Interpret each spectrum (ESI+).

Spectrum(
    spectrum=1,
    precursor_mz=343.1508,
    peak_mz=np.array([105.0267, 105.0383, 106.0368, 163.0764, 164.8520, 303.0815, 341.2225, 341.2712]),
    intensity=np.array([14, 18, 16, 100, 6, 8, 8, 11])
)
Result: Likely Di(propylene glycol) dibenzoate, CC(COCC(C)OC(=O)c1ccccc1)OC(=O)c1ccccc1 (C20H22O5, [M+H]+). A better scan would help confirm this. (p = 0.76). Observed at 9.6 min.
Peak formulas, by exact mass: 163.0764 = C10H11O2+
Candidates for C20H22O5 [M+H]+, with the chance of each: Di(propylene glycol) dibenzoate, CC(COCC(C)OC(=O)c1ccccc1)OC(=O)c1ccccc1: 0.76; something else: 0.24

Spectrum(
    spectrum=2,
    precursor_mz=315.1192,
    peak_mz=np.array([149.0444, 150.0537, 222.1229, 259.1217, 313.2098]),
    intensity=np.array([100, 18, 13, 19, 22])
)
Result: Ion formula probably C14H15N6O3+. (p = 0.52). Observed at 9.6 min.
Peak formulas, by exact mass: 149.0444 = C6H5N4O+; 259.1217 = C13H15N4O2+
Candidates for C14H14N6O3 [M+H]+, with the chance of each: Dihydropteroate, N=c1nc(O)c2c([nH]1)NCC(CNc1ccc(C(=O)O)cc1)=N2: 0.37; something else: 0.63

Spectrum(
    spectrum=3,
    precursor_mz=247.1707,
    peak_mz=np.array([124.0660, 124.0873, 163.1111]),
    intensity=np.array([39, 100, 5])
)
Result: Ion formula probably C16H23O2+. A better scan would help confirm this. (p = 0.76). Observed at 9.9 min.
Peak formulas, by exact mass: 163.1111 = C11H15O+

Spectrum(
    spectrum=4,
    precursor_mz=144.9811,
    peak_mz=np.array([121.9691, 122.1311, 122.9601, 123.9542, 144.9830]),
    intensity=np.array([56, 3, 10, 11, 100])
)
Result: Ion formula probably C2H7ClO3P+. Observed at 9.9 min.

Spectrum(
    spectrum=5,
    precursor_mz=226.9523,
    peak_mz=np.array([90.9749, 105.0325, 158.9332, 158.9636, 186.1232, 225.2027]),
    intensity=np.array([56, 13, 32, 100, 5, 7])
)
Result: Reads as salt cluster ion (C3H3O6Na4+). A better scan would help confirm this. (p = 0.95). Observed at 9.9 min.

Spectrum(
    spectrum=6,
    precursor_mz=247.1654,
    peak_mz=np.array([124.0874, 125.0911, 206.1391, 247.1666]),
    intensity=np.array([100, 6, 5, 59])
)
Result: Ion formula probably C12H19N6+. A better scan would help confirm this. (p = 0.86). Observed at 9.9 min.
Peak formulas, by exact mass: 124.0874 = C6H10N3+; 206.1391 = C10H16N5+; 247.1666 = C12H19N6+ precursor

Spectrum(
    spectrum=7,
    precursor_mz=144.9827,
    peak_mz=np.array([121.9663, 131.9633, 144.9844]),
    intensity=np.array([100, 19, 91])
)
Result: Reads as inorganic or metal-containing ion. (p = 0.80). Observed at 9.9 min.

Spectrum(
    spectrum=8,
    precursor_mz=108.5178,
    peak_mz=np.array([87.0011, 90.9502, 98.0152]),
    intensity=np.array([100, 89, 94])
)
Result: Reads as inorganic or metal-containing ion. A better scan would help confirm this. (p = 0.78). Observed at 10.0 min.

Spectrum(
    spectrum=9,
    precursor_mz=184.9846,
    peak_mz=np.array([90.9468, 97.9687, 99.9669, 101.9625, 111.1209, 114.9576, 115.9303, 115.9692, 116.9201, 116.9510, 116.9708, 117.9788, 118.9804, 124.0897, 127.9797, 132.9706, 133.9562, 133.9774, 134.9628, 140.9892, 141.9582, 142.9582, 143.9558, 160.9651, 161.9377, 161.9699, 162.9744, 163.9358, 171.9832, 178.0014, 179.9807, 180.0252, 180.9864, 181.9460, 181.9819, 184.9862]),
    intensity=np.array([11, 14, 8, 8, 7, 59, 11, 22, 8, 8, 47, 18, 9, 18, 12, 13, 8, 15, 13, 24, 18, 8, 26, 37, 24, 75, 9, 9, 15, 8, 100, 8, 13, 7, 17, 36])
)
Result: Reads as inorganic or metal-containing ion. A better scan would help confirm this. (p = 0.78). Observed at 10.0 min.

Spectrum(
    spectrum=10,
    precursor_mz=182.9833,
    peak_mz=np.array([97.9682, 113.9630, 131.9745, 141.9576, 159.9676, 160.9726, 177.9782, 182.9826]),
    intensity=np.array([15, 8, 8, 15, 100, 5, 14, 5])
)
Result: Reads as inorganic or metal-containing ion. (p = 0.80). Observed at 10.0 min.

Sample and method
MS platform: maXis
This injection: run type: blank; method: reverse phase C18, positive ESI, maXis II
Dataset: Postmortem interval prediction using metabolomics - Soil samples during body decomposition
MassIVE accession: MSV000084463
